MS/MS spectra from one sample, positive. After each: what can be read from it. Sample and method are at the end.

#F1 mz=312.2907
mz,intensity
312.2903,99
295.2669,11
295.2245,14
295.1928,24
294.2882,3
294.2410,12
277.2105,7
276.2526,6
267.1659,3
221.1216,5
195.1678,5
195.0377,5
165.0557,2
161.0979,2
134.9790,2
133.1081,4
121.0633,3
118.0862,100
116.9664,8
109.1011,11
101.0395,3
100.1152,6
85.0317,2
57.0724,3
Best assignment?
Ion C19H38NO2+, likely [M+H]+ of C19H37NO2; structure open. Confidence 0.74. tR 2.4 min.
Assigned peaks: 312.2903 = precursor; 118.0862 = C5H12NO2+ (C14H26 lost); 109.1011 = C8H13+

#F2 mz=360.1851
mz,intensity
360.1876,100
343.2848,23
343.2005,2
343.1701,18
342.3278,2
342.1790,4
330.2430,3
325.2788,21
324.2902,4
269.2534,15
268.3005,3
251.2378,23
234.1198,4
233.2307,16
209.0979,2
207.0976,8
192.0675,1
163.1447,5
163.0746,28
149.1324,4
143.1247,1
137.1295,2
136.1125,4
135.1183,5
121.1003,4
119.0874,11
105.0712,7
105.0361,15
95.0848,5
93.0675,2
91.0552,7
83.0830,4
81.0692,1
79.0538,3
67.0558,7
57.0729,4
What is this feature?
Fragments with one fitting formula: 136.1125 C9H14N+, 135.1183 C10H15+, 105.0712 C8H9+, 91.0552 C7H7+. tR 2.4 min.

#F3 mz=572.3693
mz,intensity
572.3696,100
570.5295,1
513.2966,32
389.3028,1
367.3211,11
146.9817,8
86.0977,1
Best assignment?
Ion C28H56NNaO7P+, likely [M+Na]+ of C28H56NO7P; structure open. Confidence 0.93. tR 2.4 min.
Assigned peaks: 572.3696 = precursor; 513.2966 = C25H47NaO7P+ (C3H9N lost); 146.9817 = C2H5NaO4P+

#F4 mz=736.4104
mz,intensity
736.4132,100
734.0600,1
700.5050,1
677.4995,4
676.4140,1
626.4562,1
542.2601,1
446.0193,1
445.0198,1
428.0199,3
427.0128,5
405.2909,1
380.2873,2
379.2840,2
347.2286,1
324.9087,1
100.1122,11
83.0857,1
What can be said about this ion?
Fragments with one fitting formula: 100.1122 C6H14N+, 83.0857 C6H11+. tR 2.8 min.

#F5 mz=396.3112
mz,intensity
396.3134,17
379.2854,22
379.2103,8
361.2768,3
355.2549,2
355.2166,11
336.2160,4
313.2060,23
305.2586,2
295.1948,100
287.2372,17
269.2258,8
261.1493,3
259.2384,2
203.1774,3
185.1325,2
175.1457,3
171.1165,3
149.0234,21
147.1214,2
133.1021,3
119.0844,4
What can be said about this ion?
Tentative composition C23H42NO4+. Much of the strong signal is not assigned to this ion. tR 2.3 min.

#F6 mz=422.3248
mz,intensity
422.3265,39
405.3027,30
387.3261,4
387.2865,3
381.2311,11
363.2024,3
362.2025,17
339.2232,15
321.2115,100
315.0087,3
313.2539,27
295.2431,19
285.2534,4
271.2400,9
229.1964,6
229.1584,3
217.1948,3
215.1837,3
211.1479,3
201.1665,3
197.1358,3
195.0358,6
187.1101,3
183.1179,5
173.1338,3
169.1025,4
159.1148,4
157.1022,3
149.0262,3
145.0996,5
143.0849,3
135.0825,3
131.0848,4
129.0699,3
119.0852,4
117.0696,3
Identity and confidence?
Tentative composition C25H44NO4+. A better scan would help confirm this. Much of the strong signal is not assigned to this ion. tR 2.7 min.

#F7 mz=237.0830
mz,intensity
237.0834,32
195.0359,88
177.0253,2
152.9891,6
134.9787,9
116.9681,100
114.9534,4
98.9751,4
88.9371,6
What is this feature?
Reads as calcium adduct ion (CaC8H21O3S+). Confidence 0.93. tR 2.4 min.

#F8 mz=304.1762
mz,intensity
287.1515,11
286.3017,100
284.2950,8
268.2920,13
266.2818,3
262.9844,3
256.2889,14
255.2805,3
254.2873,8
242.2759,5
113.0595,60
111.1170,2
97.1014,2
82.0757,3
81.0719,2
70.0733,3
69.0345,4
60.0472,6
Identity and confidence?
The ion is C14H26NO6+. A better scan would help confirm this. tR 2.4 min.

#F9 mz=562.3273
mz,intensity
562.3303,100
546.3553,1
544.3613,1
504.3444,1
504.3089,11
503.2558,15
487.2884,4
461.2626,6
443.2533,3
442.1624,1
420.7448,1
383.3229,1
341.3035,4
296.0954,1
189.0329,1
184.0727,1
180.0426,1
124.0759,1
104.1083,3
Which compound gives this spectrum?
Probably LPC 18:0, C26H54NO7P, as [M+K]+. Another ion of the same compound would help confirm this. Confidence 0.79. tR 2.6 min.
Assigned peaks: 562.3303 = precursor; 504.3444 = C26H51NO6P+ (H3KO lost); 503.2558 = C23H45KO7P+ (C3H9N lost); 461.2626 = C25H43KO3P+ (CH11NO4 lost); 443.2533 = C25H40KO4+ (CH14NO3P lost); 341.3035 = C21H41O3+; 124.0759 = C7H10NO+; 104.1083 = C5H14NO+

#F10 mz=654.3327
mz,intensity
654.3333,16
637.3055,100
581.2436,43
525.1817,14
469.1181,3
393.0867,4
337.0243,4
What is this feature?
[M+NH4]+ of C33H50O8P2; best candidate, uncertain: CC(C)(C)c1ccc(OP2(=O)OCC3(CO2)COP(=O)(Oc2ccc(C(C)(C)C)cc2C(C)(C)C)OC3)c(C(C)(C)C)c1. Confidence 0.63. tR 2.7 min.
Ranked candidates for C33H50O8P2 [M+NH4]+: CC(C)(C)c1ccc(OP2(=O)OCC3(CO2)COP(=O)(Oc2ccc(C(C)(C)C)cc2C(C)(C)C)OC3)c(C(C)(C)C)c1 63%; none of these 37%
Assigned peaks: 654.3333 = precursor; 637.3055 = C33H51O8P2+ (NH3 lost); 581.2436 = C29H43O8P2+ (C4H11N lost); 525.1817 = C25H35O8P2+ (C8H19N lost); 393.0867 = C15H23O8P2+

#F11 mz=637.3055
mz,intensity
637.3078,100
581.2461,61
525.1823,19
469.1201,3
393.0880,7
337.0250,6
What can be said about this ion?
Tentative composition C33H51O8P2+. Another ion of the same compound would help confirm this. Confidence 0.75. tR 2.7 min.
Assigned peaks: 637.3078 = precursor; 581.2461 = C29H43O8P2+ (C4H8 lost); 525.1823 = C25H35O8P2+ (C8H16 lost); 469.1201 = C21H27O8P2+ (C12H24 lost); 393.0880 = C15H23O8P2+

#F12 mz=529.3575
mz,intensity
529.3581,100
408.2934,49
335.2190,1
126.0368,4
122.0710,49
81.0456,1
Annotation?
Ion C30H49N4O2S+, likely [M]+ of C30H49N4O2S; structure open. Confidence 0.88. tR 2.6 min.
Ranked candidates for C30H49N4O2S [M]+: CCCCCCCCC=CCCCCCCCC(=O)OCCc1sc[n+](Cc2cnc(C)nc2N)c1C (in silico) 14%; none of these 86%
Assigned peaks: 529.3581 = precursor; 126.0368 = C6H8NS+; 122.0710 = C6H8N3+

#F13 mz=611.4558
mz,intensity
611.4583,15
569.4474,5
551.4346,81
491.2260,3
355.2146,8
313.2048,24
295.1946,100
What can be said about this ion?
Mass differences fit C2H4O2 to 551.4346. Ranked ion formulas (unconfirmed): C32H69O6P2+ (95% of fragment height). tR 2.3 min.

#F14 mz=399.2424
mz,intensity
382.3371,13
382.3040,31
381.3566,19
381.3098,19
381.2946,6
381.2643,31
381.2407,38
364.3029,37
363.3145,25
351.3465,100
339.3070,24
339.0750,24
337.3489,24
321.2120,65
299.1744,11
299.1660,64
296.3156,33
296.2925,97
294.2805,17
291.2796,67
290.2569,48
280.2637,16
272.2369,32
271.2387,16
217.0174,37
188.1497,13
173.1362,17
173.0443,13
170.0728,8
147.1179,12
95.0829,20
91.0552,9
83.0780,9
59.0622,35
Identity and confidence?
Fragments with one fitting formula: 147.1179 C11H15+, 91.0552 C7H7+. tR 2.5 min.

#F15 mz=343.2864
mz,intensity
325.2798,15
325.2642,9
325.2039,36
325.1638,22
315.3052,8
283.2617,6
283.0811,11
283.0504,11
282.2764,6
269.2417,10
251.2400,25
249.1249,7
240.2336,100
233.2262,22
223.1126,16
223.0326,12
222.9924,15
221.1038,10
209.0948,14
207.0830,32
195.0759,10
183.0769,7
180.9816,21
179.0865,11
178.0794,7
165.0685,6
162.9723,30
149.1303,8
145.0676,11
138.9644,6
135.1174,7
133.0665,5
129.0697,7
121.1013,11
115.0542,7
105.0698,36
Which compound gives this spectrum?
Fragments with one fitting formula: 135.1174 C10H15+, 121.1013 C9H13+, 115.0542 C9H7+, 105.0698 C8H9+. tR 2.5 min.

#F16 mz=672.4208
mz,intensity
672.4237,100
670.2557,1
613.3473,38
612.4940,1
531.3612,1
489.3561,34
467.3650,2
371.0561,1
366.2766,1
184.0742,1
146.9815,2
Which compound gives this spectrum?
Tentative composition C33H64NNaO9P+. Confidence 0.65. tR 2.4 min.
Assigned peaks: 672.4237 = precursor; 613.3473 = C30H55NaO9P+ (C3H9N lost); 146.9815 = C2H5NaO4P+

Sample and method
Species: Homo sapiens
Sample: strain: HepG2; material: cultured liver cells; method: positive mode QTOF
Title: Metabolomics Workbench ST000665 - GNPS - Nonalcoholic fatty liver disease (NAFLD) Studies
